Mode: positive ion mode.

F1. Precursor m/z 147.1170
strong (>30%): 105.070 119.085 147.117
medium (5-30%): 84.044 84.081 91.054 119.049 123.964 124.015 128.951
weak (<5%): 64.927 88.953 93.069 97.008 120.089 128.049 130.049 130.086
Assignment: Losses from the precursor: C2H4 to 119.085, C3H6 to 105.070, C4H8 to 91.054. Low-mass fragments fit 119.085 C9H11+, 105.070 C8H9+, 91.054 C7H7+. Possible markers: 91.054 (benzyl or tropylium). Formula: undetermined. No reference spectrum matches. RT 157 s.

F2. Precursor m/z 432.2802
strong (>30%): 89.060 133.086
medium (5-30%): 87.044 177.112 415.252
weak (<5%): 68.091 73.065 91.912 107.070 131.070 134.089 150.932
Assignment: Likely Nonaethylene glycol, OCCOCCOCCOCCOCCOCCOCCOCCOCCO (C18H38O10, [M+NH4]+). Confidence 0.88. RT 158 s.
Structure candidates for C18H38O10 [M+NH4]+, most likely first: 0.88 Nonaethylene glycol, OCCOCCOCCOCCOCCOCCOCCOCCOCCO; 0.12 something else
Peaks: 87.044: C4H7O2+; 89.060: C4H9O2+ from *CCOCCO; 133.086: C6H13O3+ from *CCOCCOCCO; 177.112: C8H17O4+ from *CCOCCOCCOCCO; 415.252: C18H39O10+ (loss of NH3)

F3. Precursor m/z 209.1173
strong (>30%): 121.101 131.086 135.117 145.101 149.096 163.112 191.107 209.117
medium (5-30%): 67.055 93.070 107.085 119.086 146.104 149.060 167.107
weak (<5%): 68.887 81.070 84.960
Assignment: Tentatively 12-hydroxyjasmonic acid, O=C(O)CC1CCC(=O)C1CC=CCCO or a related isomer (C12H18O4, [M+H-H2O]+). Confidence 0.62. RT 161 s.
Structure candidates for C12H18O4 [M+H-H2O]+, most likely first: 0.22 12-hydroxyjasmonic acid, O=C(O)CC1CCC(=O)C1CC=CCCO; 0.06 4'-hydroxyjasmonic acid, CC(O)C=CCC1C(=O)CCC1CC(=O)O; 0.72 something else
Peaks: 67.055: C5H7+; 81.070: C6H9+; 93.070: C7H9+; 107.085: C8H11+; 119.086: C9H11+ (loss of C3H6O3); 121.101: C9H13+ (loss of C3H4O3); 131.086: C10H11+ (loss of C2H6O3); 135.117: C10H15+ (loss of C2H2O3); 145.101: C11H13+ (loss of CH2O2 + H2O); 149.060: C9H9O2+ (loss of C3H8O); 149.096: C10H13O+ (loss of C2H4O2); 163.112: C11H15O+ (loss of CH2O2); 167.107: C10H15O2+ (loss of C2H2O); 191.107: C12H15O2+ (loss of H2O); 209.117: C12H17O3+ (precursor)

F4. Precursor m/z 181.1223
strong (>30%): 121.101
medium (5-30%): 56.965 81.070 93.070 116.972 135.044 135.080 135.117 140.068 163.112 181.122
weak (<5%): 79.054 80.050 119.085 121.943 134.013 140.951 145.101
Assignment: Likely formula C11H16O2 ([M+H]+, ion C11H17O2+). Confidence 0.87. RT 161 s.
Peaks: 81.070: C6H9+; 93.070: C7H9+ (loss of C4H8O2); 121.101: C9H13+ (loss of C2H4O2); 135.080: C9H11O+ (loss of C2H6O); 135.117: C10H15+ (loss of CH2O2); 163.112: C11H15O+ (loss of H2O); 181.122: C11H17O2+ (precursor)

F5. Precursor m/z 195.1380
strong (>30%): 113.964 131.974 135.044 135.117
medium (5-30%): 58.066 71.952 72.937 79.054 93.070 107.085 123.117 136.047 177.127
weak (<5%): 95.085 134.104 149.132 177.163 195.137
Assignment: Likely formula C12H18O2 ([M+H]+, ion C12H19O2+). Some main peaks are unassigned, so the spectrum may be mixed. RT 162 s.

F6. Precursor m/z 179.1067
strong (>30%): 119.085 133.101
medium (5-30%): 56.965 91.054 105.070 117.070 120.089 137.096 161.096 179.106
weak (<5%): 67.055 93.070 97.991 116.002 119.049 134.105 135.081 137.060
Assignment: Likely formula C11H14O2 ([M+H]+, ion C11H15O2+). Confidence 0.78. RT 163 s.
Peaks: 91.054: C7H7+ (loss of C4H8O2); 105.070: C8H9+ (loss of C3H6O2); 117.070: C9H9+ (loss of C2H6O2); 119.085: C9H11+ (loss of C2H4O2); 133.101: C10H13+ (loss of CH2O2); 137.096: C9H13O+ (loss of C2H2O); 161.096: C11H13O+ (loss of H2O); 179.106: C11H15O2+ (precursor)

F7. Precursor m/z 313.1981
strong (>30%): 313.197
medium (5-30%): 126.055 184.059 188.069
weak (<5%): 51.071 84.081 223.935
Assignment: Low-mass fragments fit 84.081 C5H10N+. Possible markers: 84.081 (lysine or pipecolate immonium). Formula: undetermined. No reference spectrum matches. RT 166 s.

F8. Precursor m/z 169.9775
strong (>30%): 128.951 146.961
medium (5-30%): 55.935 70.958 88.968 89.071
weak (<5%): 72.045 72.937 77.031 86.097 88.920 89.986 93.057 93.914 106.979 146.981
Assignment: Reads as inorganic or metal-containing ion. Confidence 0.80. RT 167 s.

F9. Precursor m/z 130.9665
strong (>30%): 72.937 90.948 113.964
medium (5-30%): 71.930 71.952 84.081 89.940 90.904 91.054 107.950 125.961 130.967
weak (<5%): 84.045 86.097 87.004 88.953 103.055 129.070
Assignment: Reads as inorganic or metal-containing ion. Confidence 0.80. RT 168 s.

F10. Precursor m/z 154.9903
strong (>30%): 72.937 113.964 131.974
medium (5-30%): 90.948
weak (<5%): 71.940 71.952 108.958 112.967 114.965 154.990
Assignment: Reads as inorganic or metal-containing ion. Confidence 0.80. RT 169 s.

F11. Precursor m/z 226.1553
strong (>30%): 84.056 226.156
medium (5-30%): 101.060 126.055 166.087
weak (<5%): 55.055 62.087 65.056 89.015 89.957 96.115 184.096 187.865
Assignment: Low-mass fragments fit 166.087 C9H12NO2+, 126.055 C6H8NO2+, 101.060 C5H9O2+, 84.056 C3H6N3+. Candidate ion formulas, none certain: C11H20N3O2+, score 0.25. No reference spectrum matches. RT 169 s.

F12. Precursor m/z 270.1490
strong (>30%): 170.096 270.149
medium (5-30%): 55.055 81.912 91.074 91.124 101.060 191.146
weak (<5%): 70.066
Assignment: Likely formula C17H20NO2 ([M]+, ion C17H20NO2+). Confidence 0.78. RT 170 s.
Structure candidates for C17H20NO2 [M]+, most likely first: 0.09 O=C(O)CCCC[n+]1ccc(Cc2ccccc2)cc1 (in silico); 0.08 O=C(O)CCCC[n+]1cccc(Cc2ccccc2)c1 (in silico); 0.83 something else
Peaks: 55.055: C4H7+; 101.060: C5H9O2+; 170.096: C12H12N+; 270.149: C17H20NO2+ (precursor)

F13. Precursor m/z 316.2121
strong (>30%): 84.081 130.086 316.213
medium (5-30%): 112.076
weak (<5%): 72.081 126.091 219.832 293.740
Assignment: Likely formula C16H29NO5 ([M+H]+, ion C16H30NO5+). Confidence 0.72. RT 171 s.
Peaks: 84.081: C5H10N+; 112.076: C6H10NO+; 130.086: C6H12NO2+; 316.213: C16H30NO5+ (precursor)

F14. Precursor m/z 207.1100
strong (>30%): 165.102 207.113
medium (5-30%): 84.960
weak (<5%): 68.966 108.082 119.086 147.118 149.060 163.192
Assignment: Likely formula C11H14N2O2 ([M+H]+, ion C11H15N2O2+). Confidence 0.84. RT 172 s.
Peaks: 149.060: C9H9O2+ (loss of C2H6N2); 165.102: C9H13N2O+ (loss of C2H2O); 207.113: C11H15N2O2+ (precursor)

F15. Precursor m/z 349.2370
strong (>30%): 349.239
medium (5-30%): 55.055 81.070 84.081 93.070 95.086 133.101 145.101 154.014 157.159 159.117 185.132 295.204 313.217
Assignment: Low-mass fragments fit 159.117 C12H15+, 145.101 C11H13+, 133.101 C10H13+, 95.086 C7H11+, 93.070 C7H9+, 84.081 C5H10N+, 81.070 C6H9+, 55.055 C4H7+. Possible markers: 84.081 (lysine or pipecolate immonium). Formula: undetermined. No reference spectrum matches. RT 173 s.

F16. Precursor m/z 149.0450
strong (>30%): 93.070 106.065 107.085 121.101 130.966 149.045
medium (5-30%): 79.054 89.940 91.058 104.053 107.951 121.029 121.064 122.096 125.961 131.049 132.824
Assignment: Best ion formula, uncertain: C6H5N4O+. This ion alone may not settle the call. RT 175 s.

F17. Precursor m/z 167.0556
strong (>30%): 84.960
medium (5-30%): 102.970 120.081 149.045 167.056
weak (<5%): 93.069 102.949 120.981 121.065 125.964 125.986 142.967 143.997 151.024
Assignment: Best ion formula, uncertain: C6H7N4O2+. A better scan would help confirm this. Some main peaks are unassigned, so the spectrum may be mixed. RT 175 s.

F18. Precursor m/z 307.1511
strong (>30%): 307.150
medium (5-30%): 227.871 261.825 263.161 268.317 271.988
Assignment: Best ion formula, uncertain: C15H24NaO5+. RT 177 s.

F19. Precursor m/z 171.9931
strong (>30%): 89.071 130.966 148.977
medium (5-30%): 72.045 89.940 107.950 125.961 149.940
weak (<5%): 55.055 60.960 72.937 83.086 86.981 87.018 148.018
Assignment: Reads as inorganic or metal-containing ion. Confidence 0.80. RT 179 s.

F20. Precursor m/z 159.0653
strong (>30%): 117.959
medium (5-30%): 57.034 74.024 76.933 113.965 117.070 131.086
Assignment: Reads as inorganic or metal-containing ion. A better scan would help confirm this. Confidence 0.77. RT 181 s.

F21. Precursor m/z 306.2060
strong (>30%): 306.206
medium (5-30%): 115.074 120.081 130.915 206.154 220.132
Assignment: Likely formula C18H27NO3 ([M+H]+, ion C18H28NO3+). Confidence 0.80. RT 182 s.
Structure candidates for C18H27NO3 [M+H]+, most likely first: 0.07 CC(C)(C)OC(=O)NC(Cc1ccccc1)C(=O)C(C)(C)C; 0.05 Phe-C9:0, CCCCCCCCC(=O)NC(Cc1ccccc1)C(=O)O; 0.04 N-(7-methyl)octanoyl phenylalanine, CC(C)CCCCCC(=O)NC(Cc1ccccc1)C(=O)O; 0.84 something else
Peaks: 120.081: C8H10N+; 206.154: C13H20NO+; 220.132: C13H18NO2+ (loss of C5H10O); 306.206: C18H28NO3+ (precursor)

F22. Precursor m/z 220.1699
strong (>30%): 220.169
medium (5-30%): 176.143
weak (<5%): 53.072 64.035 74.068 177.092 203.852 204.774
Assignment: Best ion formula, uncertain: C14H22NO+. A better scan would help confirm this. Confidence 0.89. RT 186 s.
Peaks: 176.143: C12H18N+ (loss of C2H4O); 220.169: C14H22NO+ (precursor)

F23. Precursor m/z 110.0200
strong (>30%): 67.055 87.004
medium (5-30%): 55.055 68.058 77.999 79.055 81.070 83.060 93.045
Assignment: Probably not a sample metabolite as such: magnesium adduct ion, MgC2H4N3O+. A better scan would help confirm this. Confidence 0.90. RT 189 s.

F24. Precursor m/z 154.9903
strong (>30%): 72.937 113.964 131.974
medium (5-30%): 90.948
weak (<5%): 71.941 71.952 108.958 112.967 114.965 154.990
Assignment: Reads as inorganic or metal-containing ion. Confidence 0.80. RT 191 s.

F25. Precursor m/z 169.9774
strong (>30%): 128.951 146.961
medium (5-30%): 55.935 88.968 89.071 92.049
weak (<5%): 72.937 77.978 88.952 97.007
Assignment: Reads as inorganic or metal-containing ion. Confidence 0.80. RT 193 s.

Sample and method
Organism: Rattus norvegicus
Acquired on: Q Exactive
Study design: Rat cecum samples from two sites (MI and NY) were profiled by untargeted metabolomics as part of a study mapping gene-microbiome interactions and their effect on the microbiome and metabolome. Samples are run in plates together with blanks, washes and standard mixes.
Material: cecum
Method: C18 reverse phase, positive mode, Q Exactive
Extract: 50% MeOH
Setting: site MI
Data set: CMI - SEED - Cecum Metabolomics
MassIVE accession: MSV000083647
